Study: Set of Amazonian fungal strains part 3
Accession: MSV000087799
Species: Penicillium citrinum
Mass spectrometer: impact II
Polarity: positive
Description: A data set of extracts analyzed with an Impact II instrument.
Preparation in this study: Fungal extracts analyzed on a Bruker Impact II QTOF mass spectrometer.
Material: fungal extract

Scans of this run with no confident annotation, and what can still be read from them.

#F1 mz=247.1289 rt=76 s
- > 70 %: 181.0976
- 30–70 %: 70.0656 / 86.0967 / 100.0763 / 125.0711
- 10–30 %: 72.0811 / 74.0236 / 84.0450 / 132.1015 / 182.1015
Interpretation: Tentative composition C10H19N2O5+. Confidence 0.68.
Ranked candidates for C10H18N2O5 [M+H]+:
  Asp-Ile, CCC(C)C(NC(=O)C(N)CC(=O)O)C(=O)O (0.05)
  beta-Aspartylleucine, CC(C)CC(NC(=O)CC(N)C(=O)O)C(=O)O (0.04)
  Ile-Asp, CCC(C)C(N)C(=O)NC(CC(=O)O)C(=O)O (0.04)
  aspartylleucine, CC(C)CC(NC(=O)C(N)CC(=O)O)C(=O)O (0.03)
  Leu-Asp, CC(C)CC(N)C(=O)NC(CC(=O)O)C(=O)O (0.03)
  other (0.81)
Peak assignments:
  m/z 70.0656 C4H8N+ loss of C6H11NO5
  m/z 72.0811 C4H10N+ loss of C6H9NO5
  m/z 74.0236 C2H4NO2+ loss of C8H15NO3
  m/z 84.0450 C4H6NO+ loss of C6H13NO4
  m/z 86.0967 C5H12N+ loss of C5H7NO5
  m/z 100.0763 C5H10NO+ loss of C5H9NO4
  m/z 125.0711 C6H9N2O+ loss of C4H10O4
  m/z 132.1015 C6H14NO2+ loss of C4H5NO3
  m/z 181.0976 C9H13N2O2+ loss of CH6O3

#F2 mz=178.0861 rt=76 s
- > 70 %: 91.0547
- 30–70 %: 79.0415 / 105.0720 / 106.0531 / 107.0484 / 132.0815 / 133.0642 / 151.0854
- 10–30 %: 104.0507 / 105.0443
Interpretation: The ion is C10H12NO2+. Possibly formed in the source.

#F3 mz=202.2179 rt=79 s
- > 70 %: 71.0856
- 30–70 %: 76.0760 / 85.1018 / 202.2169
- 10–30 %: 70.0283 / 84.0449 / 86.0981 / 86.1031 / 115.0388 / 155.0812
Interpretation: C12H28NO+; most likely C12H27NO as [M+H]+. No structure assigned. Confidence 0.85.
Peak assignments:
  m/z 71.0856 C5H11+ loss of C7H17NO
  m/z 76.0760 C3H10NO+ loss of C9H18
  m/z 85.1018 C6H13+ loss of C6H15NO
  m/z 202.2169 C12H28NO+ precursor

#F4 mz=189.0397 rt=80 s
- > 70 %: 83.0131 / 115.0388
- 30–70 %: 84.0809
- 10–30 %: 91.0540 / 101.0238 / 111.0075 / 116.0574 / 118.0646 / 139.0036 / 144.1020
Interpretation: Losses from the precursor: C2H2O3 to 115.0388. Small ions: 118.0646 C8H8N+, 115.0388 C5H7O3+, 111.0075 C5H3O3+, 101.0238 C4H5O3+, 83.0131 C4H3O2+. No formula scored well. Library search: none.

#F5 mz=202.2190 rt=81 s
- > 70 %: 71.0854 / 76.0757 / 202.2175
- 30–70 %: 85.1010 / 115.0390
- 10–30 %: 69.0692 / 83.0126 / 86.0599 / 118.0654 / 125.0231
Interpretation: No formula scored well. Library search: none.

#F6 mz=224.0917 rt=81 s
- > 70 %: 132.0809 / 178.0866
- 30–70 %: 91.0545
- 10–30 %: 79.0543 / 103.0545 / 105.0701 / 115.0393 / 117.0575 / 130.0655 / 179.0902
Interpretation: Tentatively 2-(carboxymethylamino)-3-phenylpropanoic acid, O=C(O)CNC(Cc1ccccc1)C(=O)O (C11H13NO4, [M+H]+). Class: Carboxylic acids and derivatives. Confidence 0.59.
Ranked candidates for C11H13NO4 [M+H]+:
  2-(carboxymethylamino)-3-phenylpropanoic acid, O=C(O)CNC(Cc1ccccc1)C(=O)O (0.59)
  other (0.41)
Peak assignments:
  m/z 79.0543 C6H7+ loss of C5H7NO4
  m/z 91.0545 C7H7+ loss of C4H7NO4
  m/z 103.0545 C8H7+ loss of C3H7NO4
  m/z 105.0701 C8H9+ loss of C3H5NO4
  m/z 115.0393 C5H7O3+ loss of C6H7NO
  m/z 117.0575 C8H7N+•
  m/z 130.0655 C9H8N+ loss of C2H6O4
  m/z 132.0809 C9H10N+ loss of C2H4O4
  m/z 178.0866 C10H12NO2+ loss of CH2O2

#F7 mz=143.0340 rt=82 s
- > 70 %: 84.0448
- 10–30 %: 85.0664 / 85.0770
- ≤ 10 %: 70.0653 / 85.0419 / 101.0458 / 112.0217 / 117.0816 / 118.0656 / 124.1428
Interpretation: Tentative composition C6H7O4+. Possibly formed in the source. Some main peaks are unassigned, so the spectrum may be mixed.

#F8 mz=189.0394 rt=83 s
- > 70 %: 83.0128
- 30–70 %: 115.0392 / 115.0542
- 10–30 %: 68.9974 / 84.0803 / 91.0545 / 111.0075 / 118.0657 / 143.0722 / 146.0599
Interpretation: Losses from the precursor: C2H2O3 to 115.0392. Small ions: 118.0657 C8H8N+, 115.0392 C5H7O3+, 111.0075 C5H3O3+, 83.0128 C4H3O2+. No formula scored well. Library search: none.

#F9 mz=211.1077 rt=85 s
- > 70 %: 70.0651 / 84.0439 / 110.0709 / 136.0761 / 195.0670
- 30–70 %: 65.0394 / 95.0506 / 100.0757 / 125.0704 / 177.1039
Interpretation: Tentative composition C10H15N2O3+.

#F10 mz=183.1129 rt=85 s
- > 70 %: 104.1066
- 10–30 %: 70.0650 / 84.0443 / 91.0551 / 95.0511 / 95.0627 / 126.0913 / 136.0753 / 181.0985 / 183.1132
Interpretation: Tentative composition C9H15N2O2+.

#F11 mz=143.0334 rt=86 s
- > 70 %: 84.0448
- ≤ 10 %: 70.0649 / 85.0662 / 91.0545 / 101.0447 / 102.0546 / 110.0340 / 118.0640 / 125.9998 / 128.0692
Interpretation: Tentative composition C6H7O4+. Possibly formed in the source. Some main peaks are unassigned, so the spectrum may be mixed.

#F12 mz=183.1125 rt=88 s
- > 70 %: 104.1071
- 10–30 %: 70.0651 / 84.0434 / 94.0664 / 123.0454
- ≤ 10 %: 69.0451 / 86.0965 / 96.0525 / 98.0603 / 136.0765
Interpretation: The ion is C9H15N2O2+. Possibly formed in the source.

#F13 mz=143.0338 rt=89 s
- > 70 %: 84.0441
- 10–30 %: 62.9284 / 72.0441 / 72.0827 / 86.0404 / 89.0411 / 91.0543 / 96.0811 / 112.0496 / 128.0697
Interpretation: Tentative composition C6H7O4+. Some main peaks are unassigned, so the spectrum may be mixed.

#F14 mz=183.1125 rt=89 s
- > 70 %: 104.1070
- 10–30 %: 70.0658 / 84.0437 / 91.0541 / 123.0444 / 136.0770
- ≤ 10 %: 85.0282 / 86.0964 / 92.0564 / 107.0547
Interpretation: Tentative composition C9H15N2O2+. Possibly formed in the source.

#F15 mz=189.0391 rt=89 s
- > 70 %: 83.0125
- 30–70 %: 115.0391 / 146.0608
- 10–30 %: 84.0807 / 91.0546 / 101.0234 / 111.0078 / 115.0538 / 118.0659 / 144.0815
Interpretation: Losses from the precursor: C2H2O3 to 115.0391. Small ions: 118.0659 C8H8N+, 115.0391 C5H7O3+, 111.0078 C5H3O3+, 101.0234 C4H5O3+, 91.0546 C7H7+, 83.0125 C4H3O2+. No formula scored well. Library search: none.

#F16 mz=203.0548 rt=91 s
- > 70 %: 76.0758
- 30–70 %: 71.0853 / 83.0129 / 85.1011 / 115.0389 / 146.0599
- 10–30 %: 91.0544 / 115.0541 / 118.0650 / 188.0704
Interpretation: Small ions: 115.0389 C5H7O3+, 83.0129 C4H3O2+. No formula scored well. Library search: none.

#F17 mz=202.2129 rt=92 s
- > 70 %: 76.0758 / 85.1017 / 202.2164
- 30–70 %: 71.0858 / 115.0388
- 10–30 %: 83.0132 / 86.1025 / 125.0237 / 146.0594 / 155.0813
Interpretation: No formula scored well. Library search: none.

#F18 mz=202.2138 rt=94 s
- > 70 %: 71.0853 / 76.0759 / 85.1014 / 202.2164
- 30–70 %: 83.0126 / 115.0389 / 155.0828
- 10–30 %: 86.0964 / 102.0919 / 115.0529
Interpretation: C12H28NO+; most likely C12H27NO as [M+H]+. No structure assigned. Confidence 0.85.
Peak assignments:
  m/z 71.0853 C5H11+ loss of C7H17NO
  m/z 76.0759 C3H10NO+ loss of C9H18
  m/z 85.1014 C6H13+ loss of C6H15NO
  m/z 86.0964 C5H12N+ loss of C7H16O
  m/z 102.0919 C5H12NO+ loss of C7H16
  m/z 202.2164 C12H28NO+ precursor

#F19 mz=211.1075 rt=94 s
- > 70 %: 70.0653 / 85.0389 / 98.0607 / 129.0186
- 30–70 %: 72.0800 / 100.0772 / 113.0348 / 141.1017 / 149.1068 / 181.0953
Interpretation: Tentatively Aprobarbital, C=CCC1(C(C)C)C(=O)NC(=O)NC1=O (C10H14N2O3, [M+H]+). Confidence 0.58.
Ranked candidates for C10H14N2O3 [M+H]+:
  Aprobarbital, C=CCC1(C(C)C)C(=O)NC(=O)NC1=O (0.58)
  other (0.42)
Peak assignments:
  m/z 70.0653 C4H8N+ loss of C6H7NO3
  m/z 72.0800 C4H10N+ loss of C6H5NO3
  m/z 85.0389 C3H5N2O+ loss of C7H10O2
  m/z 98.0607 C5H8NO+ loss of C5H7NO2
  m/z 113.0348 C4H5N2O2+ loss of C6H10O
  m/z 141.1017 C7H13N2O+ loss of C3H2O2
  m/z 149.1068 C9H13N2+ loss of CH2O3

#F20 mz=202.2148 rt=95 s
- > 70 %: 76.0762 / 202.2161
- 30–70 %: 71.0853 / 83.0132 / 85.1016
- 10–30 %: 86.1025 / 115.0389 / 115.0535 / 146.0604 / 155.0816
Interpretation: C12H28NO+; most likely C12H27NO as [M+H]+. No structure assigned. This scan alone may not settle the call. Confidence 0.90.
Peak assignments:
  m/z 71.0853 C5H11+ loss of C7H17NO
  m/z 76.0762 C3H10NO+ loss of C9H18
  m/z 85.1016 C6H13+ loss of C6H15NO
  m/z 202.2161 C12H28NO+ precursor

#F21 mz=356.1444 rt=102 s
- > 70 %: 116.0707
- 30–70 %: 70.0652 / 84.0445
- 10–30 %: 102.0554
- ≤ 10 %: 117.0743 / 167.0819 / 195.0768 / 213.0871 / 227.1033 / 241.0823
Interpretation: C15H22N3O7+; most likely C15H21N3O7 as [M+H]+. No structure assigned. Confidence 0.72.
Ranked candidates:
  Glu-Glu-Pro, NC(CCC(=O)O)C(=O)NC(CCC(=O)O)C(=O)N1CCCC1C(=O)O as [M+H-H2O]+ (0.18)
  O=C(O)CCC(NC(=O)C1CCC(=O)N1)C(=O)N1CCCC1C(=O)O as [M+H]+ (in silico) (0.13)
  other (0.69)
Peak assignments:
  m/z 70.0652 C4H8N+
  m/z 84.0445 C4H6NO+
  m/z 102.0554 C4H8NO2+
  m/z 116.0707 C5H10NO2+
  m/z 167.0819 C8H11N2O2+ loss of C7H11NO5
  m/z 195.0768 C9H11N2O3+ loss of C6H11NO4
  m/z 213.0871 C9H13N2O4+ loss of C6H9NO3
  m/z 241.0823 C10H13N2O5+ loss of C5H9NO2

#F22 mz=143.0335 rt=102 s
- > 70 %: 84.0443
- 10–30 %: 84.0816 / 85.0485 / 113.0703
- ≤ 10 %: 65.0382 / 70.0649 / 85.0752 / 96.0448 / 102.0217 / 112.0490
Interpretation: Small ions: 65.0382 C5H5+. No formula scored well. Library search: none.

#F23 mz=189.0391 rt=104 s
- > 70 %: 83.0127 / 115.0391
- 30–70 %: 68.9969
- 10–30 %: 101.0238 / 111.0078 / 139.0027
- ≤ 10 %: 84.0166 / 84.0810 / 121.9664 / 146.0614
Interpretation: C7H9O6+; most likely C7H8O6 as [M+H]+. No structure assigned. Confidence 0.81.
Peak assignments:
  m/z 68.9969 C3HO2+ loss of C4H8O4
  m/z 83.0127 C4H3O2+ loss of C3H6O4
  m/z 101.0238 C4H5O3+ loss of C3H4O3
  m/z 111.0078 C5H3O3+ loss of C2H6O3
  m/z 115.0391 C5H7O3+ loss of C2H2O3

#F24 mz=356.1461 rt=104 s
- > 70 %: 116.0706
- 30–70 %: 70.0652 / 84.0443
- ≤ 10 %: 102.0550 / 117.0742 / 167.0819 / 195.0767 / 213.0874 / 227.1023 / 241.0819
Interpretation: C15H22N3O7+; most likely C15H21N3O7 as [M+H]+. No structure assigned. Confidence 0.73.
Ranked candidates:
  Glu-Glu-Pro, NC(CCC(=O)O)C(=O)NC(CCC(=O)O)C(=O)N1CCCC1C(=O)O as [M+H-H2O]+ (0.18)
  O=C(O)CCC(NC(=O)C1CCC(=O)N1)C(=O)N1CCCC1C(=O)O as [M+H]+ (in silico) (0.13)
  other (0.69)
Peak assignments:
  m/z 70.0652 C4H8N+
  m/z 84.0443 C4H6NO+
  m/z 102.0550 C4H8NO2+
  m/z 116.0706 C5H10NO2+
  m/z 167.0819 C8H11N2O2+ loss of C7H11NO5
  m/z 195.0767 C9H11N2O3+ loss of C6H11NO4
  m/z 213.0874 C9H13N2O4+ loss of C6H9NO3
  m/z 241.0819 C10H13N2O5+ loss of C5H9NO2

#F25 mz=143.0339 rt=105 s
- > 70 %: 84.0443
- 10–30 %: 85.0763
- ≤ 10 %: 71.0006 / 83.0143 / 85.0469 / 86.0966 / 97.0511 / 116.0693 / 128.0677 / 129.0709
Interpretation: Tentative composition C6H7O4+. This scan alone may not settle the call. Some main peaks are unassigned, so the spectrum may be mixed.

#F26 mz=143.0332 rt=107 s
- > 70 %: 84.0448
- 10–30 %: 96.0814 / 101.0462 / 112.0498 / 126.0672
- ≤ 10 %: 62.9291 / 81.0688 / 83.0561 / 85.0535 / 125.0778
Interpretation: Tentative composition C6H7O4+. Some main peaks are unassigned, so the spectrum may be mixed.

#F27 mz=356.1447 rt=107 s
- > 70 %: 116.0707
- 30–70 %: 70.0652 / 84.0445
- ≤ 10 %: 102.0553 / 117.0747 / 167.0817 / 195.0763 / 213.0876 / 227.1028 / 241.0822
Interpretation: C15H22N3O7+; most likely C15H21N3O7 as [M+H]+. No structure assigned. Confidence 0.73.
Ranked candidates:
  Glu-Glu-Pro, NC(CCC(=O)O)C(=O)NC(CCC(=O)O)C(=O)N1CCCC1C(=O)O as [M+H-H2O]+ (0.18)
  O=C(O)CCC(NC(=O)C1CCC(=O)N1)C(=O)N1CCCC1C(=O)O as [M+H]+ (in silico) (0.13)
  other (0.69)
Peak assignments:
  m/z 70.0652 C4H8N+
  m/z 84.0445 C4H6NO+
  m/z 102.0553 C4H8NO2+
  m/z 116.0707 C5H10NO2+
  m/z 167.0817 C8H11N2O2+ loss of C7H11NO5
  m/z 195.0763 C9H11N2O3+ loss of C6H11NO4
  m/z 213.0876 C9H13N2O4+ loss of C6H9NO3
  m/z 241.0822 C10H13N2O5+ loss of C5H9NO2

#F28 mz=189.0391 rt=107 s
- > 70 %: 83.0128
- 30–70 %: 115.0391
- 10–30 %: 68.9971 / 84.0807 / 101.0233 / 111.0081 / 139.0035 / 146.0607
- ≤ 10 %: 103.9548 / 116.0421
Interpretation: Losses from the precursor: C2H2O3 to 115.0391. Small ions: 115.0391 C5H7O3+, 111.0081 C5H3O3+, 101.0233 C4H5O3+, 83.0128 C4H3O2+. No formula scored well. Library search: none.

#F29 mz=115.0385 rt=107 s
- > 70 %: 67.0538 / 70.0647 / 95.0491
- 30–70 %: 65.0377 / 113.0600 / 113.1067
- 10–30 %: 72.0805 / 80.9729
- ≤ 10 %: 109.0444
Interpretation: Small ions: 67.0538 C5H7+. No formula scored well. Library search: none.

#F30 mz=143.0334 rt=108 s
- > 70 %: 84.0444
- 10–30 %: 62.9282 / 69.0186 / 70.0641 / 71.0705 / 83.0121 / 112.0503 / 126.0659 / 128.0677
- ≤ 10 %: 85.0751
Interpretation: Losses from the precursor: C2H4O2 to 83.0121. Small ions: 83.0121 C4H3O2+. No formula scored well. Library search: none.
